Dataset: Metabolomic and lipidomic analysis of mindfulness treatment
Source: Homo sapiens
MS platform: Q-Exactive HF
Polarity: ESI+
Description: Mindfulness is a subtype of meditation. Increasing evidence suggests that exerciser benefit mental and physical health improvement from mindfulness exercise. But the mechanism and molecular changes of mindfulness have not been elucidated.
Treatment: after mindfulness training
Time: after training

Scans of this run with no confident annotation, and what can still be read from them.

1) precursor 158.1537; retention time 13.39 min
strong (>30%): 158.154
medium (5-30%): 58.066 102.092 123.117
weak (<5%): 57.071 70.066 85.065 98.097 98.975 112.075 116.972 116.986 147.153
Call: Tentatively 2,2,6,6-Tetramethyl-4-piperidinol, CC1(C)CC(O)CC(C)(C)N1 (C9H19NO, [M+H]+). Estimated probability 0.69.
Structure candidates for C9H19NO [M+H]+, most likely first: 2,2,6,6-Tetramethyl-4-piperidinol, CC1(C)CC(O)CC(C)(C)N1 69% | none of these 31%
Peak assignments: 158.154 C9H20NO+ (precursor) | 123.117 C9H15+ | 102.092 C5H12NO+ | 98.097 C6H12N+ | 85.065 C5H9O+ | 70.066 C4H8N+ | 58.066 C3H8N+ | 57.071 C4H9+

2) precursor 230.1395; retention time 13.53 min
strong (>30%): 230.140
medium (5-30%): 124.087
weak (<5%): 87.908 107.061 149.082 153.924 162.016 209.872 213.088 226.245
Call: Best ion formula, uncertain: C12H16N5+. The call may need more than this one scan. Estimated probability 0.68.
Peak assignments: 230.140 C12H16N5+ (precursor) | 149.082 C7H9N4+ | 124.087 C6H10N3+ | 107.061 C6H7N2+

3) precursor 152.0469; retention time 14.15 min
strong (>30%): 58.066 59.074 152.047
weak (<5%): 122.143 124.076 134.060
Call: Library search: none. Candidate ion formulas, none certain: C4H11NO3P+ 0.14. Small ions: 58.066 C3H8N+.

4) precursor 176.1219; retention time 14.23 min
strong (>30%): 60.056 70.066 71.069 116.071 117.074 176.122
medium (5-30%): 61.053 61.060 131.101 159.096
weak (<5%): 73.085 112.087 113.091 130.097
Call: Ion formula C6H15N4O2+; adduct and structure open. The selected precursor is its M+1 isotope peak.

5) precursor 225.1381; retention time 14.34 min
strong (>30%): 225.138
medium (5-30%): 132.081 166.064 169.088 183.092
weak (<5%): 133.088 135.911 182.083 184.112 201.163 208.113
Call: Ion C15H17N2+, likely [M+H]+ of C15H16N2; structure open. Estimated probability 0.88.
Peak assignments: 225.138 C15H17N2+ (precursor) | 208.113 C15H14N+ | 184.112 C13H14N+ | 183.092 C12H11N2+ | 169.088 C12H11N+• | 132.081 C9H10N+

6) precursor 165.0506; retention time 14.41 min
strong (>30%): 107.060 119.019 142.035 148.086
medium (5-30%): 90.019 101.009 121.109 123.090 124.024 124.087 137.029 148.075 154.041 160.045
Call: Reads as magnesium adduct ion (MgC6H9N2O2+). Estimated probability 0.51.

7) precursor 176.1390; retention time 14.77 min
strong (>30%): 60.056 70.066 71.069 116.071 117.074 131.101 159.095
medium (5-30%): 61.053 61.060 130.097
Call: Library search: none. No confident formula. Small ions: 130.097 C5H12N3O+, 116.071 C5H10NO2+, 70.066 C4H8N+. Commonly read as 70.066 (proline immonium), though other structures fit.

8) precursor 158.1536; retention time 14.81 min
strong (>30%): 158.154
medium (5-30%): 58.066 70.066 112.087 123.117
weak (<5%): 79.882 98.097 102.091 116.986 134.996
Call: Tentatively 2,2,6,6-Tetramethyl-4-piperidinol, CC1(C)CC(O)CC(C)(C)N1 (C9H19NO, [M+H]+). Estimated probability 0.69.
Structure candidates for C9H19NO [M+H]+, most likely first: 2,2,6,6-Tetramethyl-4-piperidinol, CC1(C)CC(O)CC(C)(C)N1 69% | none of these 31%
Peak assignments: 158.154 C9H20NO+ (precursor) | 123.117 C9H15+ | 102.091 C5H12NO+ | 98.097 C6H12N+ | 70.066 C4H8N+ | 58.066 C3H8N+
